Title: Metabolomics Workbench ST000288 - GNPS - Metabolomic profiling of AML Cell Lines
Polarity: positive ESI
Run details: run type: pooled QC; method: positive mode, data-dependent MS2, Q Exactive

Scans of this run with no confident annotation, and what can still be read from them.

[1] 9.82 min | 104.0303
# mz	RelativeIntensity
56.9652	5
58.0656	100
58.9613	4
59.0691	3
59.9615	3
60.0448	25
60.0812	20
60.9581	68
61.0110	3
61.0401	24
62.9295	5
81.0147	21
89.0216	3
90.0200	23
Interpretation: No annotation.

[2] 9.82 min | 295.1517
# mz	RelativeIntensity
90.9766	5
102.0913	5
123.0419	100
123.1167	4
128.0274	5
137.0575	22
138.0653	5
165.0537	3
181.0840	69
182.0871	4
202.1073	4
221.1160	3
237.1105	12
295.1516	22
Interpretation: Tentative composition C14H24NaO5+.
Peaks:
- 295.1516 precursor
- 237.1105 C11H18NaO4+ (C3H6O lost)
- 181.0840 C8H14NaO3+
- 137.0575 C6H10NaO2+
- 123.0419 C5H8NaO2+

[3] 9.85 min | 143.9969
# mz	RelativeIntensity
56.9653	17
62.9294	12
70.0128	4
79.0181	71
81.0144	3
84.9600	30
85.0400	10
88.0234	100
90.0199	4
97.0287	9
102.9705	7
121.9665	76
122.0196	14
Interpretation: Unknown.

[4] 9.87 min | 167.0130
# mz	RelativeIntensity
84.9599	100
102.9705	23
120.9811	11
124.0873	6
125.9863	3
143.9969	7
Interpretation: Reads as inorganic or metal-containing ion.

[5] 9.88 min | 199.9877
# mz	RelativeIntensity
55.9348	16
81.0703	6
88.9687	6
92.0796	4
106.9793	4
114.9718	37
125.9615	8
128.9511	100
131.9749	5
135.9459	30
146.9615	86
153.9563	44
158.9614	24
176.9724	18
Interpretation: Reads as inorganic or metal-containing ion.

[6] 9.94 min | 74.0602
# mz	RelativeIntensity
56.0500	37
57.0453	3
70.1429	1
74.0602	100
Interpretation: Ion C3H8NO+, likely [M+H]+ of C3H7NO; structure open.
Structure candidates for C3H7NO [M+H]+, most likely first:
- Aminoacetone, CC(=O)CN (0.24)
- Acetone oxime, CC(C)=NO (0.06)
- N-Methylacetamide, CNC(C)=O (0.03)
- 3-Aminopropanal, NCCC=O (0.03)
- not listed (0.64)
Peaks:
- 74.0602 precursor
- 56.0500 C3H6N+ (H2O lost)

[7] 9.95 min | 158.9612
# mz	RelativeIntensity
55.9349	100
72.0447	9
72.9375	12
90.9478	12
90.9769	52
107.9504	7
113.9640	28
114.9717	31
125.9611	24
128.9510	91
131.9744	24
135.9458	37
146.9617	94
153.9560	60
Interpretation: Reads as inorganic or metal-containing ion.

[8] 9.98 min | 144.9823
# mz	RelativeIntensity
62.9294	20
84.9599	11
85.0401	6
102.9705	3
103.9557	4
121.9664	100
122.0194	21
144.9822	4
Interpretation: Reads as inorganic or metal-containing ion.

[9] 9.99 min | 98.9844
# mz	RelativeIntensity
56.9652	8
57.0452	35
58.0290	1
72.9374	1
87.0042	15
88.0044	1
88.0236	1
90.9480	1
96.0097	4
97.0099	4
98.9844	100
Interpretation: Tentative composition C2H4KO2+. This spectrum alone may not be enough to confirm it.

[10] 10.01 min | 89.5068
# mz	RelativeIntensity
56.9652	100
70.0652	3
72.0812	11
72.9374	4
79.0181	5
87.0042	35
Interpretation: Not annotated.

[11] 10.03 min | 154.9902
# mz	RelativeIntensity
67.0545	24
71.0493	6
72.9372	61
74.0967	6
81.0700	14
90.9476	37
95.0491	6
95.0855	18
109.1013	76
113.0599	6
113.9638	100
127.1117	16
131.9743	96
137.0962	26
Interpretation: Reads as iron adduct ion (FeC4H7N2O+).

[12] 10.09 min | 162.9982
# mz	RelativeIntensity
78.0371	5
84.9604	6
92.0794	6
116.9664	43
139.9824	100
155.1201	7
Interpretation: Reads as inorganic or metal-containing ion.

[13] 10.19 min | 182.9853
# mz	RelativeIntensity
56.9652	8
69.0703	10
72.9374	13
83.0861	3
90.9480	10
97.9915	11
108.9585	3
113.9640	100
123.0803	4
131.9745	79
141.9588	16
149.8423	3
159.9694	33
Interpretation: Reads as inorganic or metal-containing ion.

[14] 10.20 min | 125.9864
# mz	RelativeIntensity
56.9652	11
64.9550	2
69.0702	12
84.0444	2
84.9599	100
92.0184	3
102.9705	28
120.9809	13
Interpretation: Reads as calcium adduct ion (CaC3H4NO2+).

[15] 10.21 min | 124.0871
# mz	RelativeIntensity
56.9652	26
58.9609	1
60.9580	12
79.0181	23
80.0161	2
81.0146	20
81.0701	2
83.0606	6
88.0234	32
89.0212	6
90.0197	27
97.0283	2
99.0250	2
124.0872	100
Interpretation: The ion is C6H10N3+. May be an in-source fragment. Much of the strong signal is not assigned to this ion.

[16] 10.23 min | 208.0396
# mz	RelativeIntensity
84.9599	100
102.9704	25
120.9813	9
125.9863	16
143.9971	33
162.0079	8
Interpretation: Reads as calcium adduct ion (CaC7H10N3O2+).

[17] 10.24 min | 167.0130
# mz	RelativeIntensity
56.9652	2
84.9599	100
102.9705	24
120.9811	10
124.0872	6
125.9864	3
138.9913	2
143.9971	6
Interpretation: Reads as inorganic or metal-containing ion.

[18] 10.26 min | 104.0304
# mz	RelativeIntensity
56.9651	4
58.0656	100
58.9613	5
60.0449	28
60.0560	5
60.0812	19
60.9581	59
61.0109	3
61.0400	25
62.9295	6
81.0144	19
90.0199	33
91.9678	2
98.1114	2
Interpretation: No confident match or formula.

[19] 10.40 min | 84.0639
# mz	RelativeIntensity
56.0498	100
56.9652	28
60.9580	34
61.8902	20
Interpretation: Ion C4H7N2+, likely [M+H]+ of C4H6N2; structure open. The selected precursor is its M+1 isotope peak.

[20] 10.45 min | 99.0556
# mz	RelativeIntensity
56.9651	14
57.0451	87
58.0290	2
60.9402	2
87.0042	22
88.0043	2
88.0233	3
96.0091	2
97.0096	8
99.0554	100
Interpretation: Ion C4H7N2O+, likely [M+H]+ of C4H6N2O; structure open. This scan alone may not settle the call.
Structure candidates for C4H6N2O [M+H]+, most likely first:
- 3,5-dimethyl-1,2,4-oxadiazole, Cc1noc(C)n1 (0.10)
- not listed (0.90)
Peaks:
- 99.0554 precursor
- 57.0451 C2H5N2+ (C2H2O lost)

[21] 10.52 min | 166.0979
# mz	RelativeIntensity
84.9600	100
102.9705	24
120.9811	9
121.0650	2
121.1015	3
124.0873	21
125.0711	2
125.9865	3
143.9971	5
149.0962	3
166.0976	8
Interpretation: Tentative composition C8H12N3O+. This spectrum alone may not be enough to confirm it. Much of the strong signal is not assigned to this ion.

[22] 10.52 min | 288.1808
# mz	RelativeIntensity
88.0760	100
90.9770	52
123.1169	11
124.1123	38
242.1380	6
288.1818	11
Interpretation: Tentative composition C14H26NO5+. Another ion of the same compound would help confirm this.
Peaks:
- 288.1818 precursor
- 123.1169 C9H15+

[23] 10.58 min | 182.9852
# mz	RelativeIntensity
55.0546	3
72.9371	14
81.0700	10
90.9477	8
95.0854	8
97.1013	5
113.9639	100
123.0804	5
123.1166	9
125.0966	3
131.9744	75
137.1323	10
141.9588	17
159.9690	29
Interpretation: Reads as inorganic or metal-containing ion.

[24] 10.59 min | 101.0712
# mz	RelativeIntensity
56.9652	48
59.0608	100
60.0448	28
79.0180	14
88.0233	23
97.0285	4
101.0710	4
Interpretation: Tentative composition C4H9N2O+. This spectrum alone may not be enough to confirm it.
Structure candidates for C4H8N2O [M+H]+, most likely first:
- N-(1-aminoethenyl)acetamide, C=C(N)NC(C)=O (0.12)
- N-(methyliminomethyl)acetamide, CN=CNC(C)=O (0.05)
- not listed (0.83)
Peaks:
- 101.0710 precursor
- 60.0448 C2H6NO+ (C2H3N lost)
- 59.0608 C2H7N2+ (C2H2O lost)

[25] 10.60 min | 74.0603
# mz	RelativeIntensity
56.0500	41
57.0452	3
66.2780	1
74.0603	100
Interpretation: Ion C3H8NO+, likely [M+H]+ of C3H7NO; structure open.
Structure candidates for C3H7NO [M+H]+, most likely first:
- Aminoacetone, CC(=O)CN (0.24)
- Acetone oxime, CC(C)=NO (0.06)
- N-Methylacetamide, CNC(C)=O (0.03)
- 3-Aminopropanal, NCCC=O (0.03)
- not listed (0.64)
Peaks:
- 74.0603 precursor
- 56.0500 C3H6N+ (H2O lost)

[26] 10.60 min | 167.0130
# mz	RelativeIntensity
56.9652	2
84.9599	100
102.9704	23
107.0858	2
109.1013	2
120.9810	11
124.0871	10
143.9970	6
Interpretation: Reads as inorganic or metal-containing ion.

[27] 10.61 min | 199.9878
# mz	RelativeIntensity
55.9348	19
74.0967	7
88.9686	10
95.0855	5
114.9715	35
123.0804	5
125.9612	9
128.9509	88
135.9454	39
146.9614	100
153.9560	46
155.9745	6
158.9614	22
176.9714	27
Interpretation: Reads as inorganic or metal-containing ion.

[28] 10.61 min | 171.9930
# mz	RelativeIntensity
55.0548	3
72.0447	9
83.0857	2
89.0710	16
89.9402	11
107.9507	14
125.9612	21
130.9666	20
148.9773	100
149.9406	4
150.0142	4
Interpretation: Reads as inorganic or metal-containing ion.

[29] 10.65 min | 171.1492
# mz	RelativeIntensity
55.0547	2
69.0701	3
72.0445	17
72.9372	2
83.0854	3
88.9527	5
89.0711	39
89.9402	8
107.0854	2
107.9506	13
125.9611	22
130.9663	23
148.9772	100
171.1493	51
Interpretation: Tentative composition C9H19N2O+. Much of the strong signal is not assigned to this ion.
